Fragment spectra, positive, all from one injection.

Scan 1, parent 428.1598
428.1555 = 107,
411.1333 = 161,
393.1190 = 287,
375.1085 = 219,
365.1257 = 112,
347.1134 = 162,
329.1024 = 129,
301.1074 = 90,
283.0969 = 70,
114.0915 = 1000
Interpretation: Losses from the precursor: NH3 to 411.1333. Small ions: 114.0915 C6H12NO+. No confident formula. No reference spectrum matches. Retention time: 2.4 min.

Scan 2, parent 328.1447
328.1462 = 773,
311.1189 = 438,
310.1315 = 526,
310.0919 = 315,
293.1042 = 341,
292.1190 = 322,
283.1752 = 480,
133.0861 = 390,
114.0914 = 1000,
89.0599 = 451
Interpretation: Losses from the precursor: NH3 to 311.1189. Small ions: 114.0914 C6H12NO+, 89.0599 C4H9O2+. Possible markers: 89.0599 (polyethylene glycol unit). No confident formula. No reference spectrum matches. Retention time: 2.4 min.

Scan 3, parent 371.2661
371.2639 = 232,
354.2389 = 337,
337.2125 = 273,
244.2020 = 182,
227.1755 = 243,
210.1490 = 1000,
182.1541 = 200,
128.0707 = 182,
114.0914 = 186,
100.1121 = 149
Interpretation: Tentatively N'-[6-[(6-amino-6-oxohexanoyl)amino]hexyl]hexanediamide, NC(=O)CCCCC(=O)NCCCCCCNC(=O)CCCCC(N)=O (C18H34N4O4, [M+H]+). Retention time: 2.4 min.
Structure candidates for C18H34N4O4 [M+H]+, most likely first: N'-[6-[(6-amino-6-oxohexanoyl)amino]hexyl]hexanediamide, NC(=O)CCCCC(=O)NCCCCCCNC(=O)CCCCC(N)=O: 0.54; other: 0.46
Peaks: 371.2639 precursor; 354.2389 C18H32N3O4+ (loss of NH3); 244.2020 C12H26N3O2+; 227.1755 C12H23N2O2+; 210.1490 C12H20NO2+; 182.1541 C11H20NO+; 128.0707 C6H10NO2+; 114.0914 C6H12NO+; 100.1121 C6H14N+

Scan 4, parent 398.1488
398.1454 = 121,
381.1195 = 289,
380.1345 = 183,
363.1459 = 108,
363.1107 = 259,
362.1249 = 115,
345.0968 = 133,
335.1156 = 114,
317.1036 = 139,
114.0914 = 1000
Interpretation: Likely metal adduct ion. Retention time: 2.4 min.

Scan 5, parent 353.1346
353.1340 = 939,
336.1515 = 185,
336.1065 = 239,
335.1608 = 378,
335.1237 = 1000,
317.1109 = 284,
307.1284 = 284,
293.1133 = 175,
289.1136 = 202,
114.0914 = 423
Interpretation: Best ion formula, uncertain: C16H21N2O7+. Retention time: 2.4 min.
Peaks: 353.1340 precursor; 336.1065 C16H18NO7+ (loss of NH3); 335.1237 C16H19N2O6+ (loss of H2O); 307.1284 C15H19N2O5+ (loss of CH2O2); 293.1133 C14H17N2O5+ (loss of C2H4O2); 114.0914 C6H12NO+

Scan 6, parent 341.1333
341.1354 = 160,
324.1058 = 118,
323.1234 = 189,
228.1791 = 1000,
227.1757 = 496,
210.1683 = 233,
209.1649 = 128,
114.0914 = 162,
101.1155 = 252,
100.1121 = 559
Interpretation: Best ion formula, uncertain: C15H21N2O7+. A better scan would help confirm this. Much of the strong signal is not assigned to this ion. Retention time: 2.4 min.

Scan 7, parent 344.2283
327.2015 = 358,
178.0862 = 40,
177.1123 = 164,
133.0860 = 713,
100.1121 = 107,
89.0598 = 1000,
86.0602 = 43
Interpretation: Tentatively heptaethylene glycol, OCCOCCOCCOCCOCCOCCOCCO (C14H30O8, [M+NH4]+). Likely class: Organooxygen compounds. Retention time: 2.5 min.
Structure candidates for C14H30O8 [M+NH4]+, most likely first: heptaethylene glycol, OCCOCCOCCOCCOCCOCCOCCO: 0.56; other: 0.44
Peaks: 327.2015 C14H31O8+ (loss of NH3); 178.0862 C10H12NO2+; 177.1123 C8H17O4+; 133.0860 C6H13O3+; 89.0598 C4H9O2+

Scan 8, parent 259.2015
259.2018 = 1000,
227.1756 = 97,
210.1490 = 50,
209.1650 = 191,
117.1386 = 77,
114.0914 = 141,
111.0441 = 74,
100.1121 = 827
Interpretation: [M+H]+ of C13H26N2O3; a weak lead is 7-(6-aminohexylamino)-7-oxoheptanoic acid, NCCCCCCNC(=O)CCCCCC(=O)O or something close to it. Retention time: 2.6 min.
Structure candidates for C13H26N2O3 [M+H]+, most likely first: methyl 6-(6-aminohexylamino)-6-oxohexanoate, COC(=O)CCCCC(=O)NCCCCCCN: 0.30; 7-(6-aminohexylamino)-7-oxoheptanoic acid, NCCCCCCNC(=O)CCCCCC(=O)O: 0.18; other: 0.52
Peaks: 259.2018 precursor; 227.1756 C12H23N2O2+ (loss of CH4O); 210.1490 C12H20NO2+ (loss of CH7NO); 209.1650 C12H21N2O+ (loss of CH6O2); 117.1386 C6H17N2+; 114.0914 C6H12NO+; 111.0441 C6H7O2+; 100.1121 C6H14N+

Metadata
Source given for the study: environmental samples
MS platform: Q Exactive
Study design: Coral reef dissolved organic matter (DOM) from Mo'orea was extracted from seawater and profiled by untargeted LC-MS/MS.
Method: Q Exactive LC-MS/MS, PPL extract
Material: seawater DOM (PPL extract)
Setting: coral reef, Mo'orea
Project: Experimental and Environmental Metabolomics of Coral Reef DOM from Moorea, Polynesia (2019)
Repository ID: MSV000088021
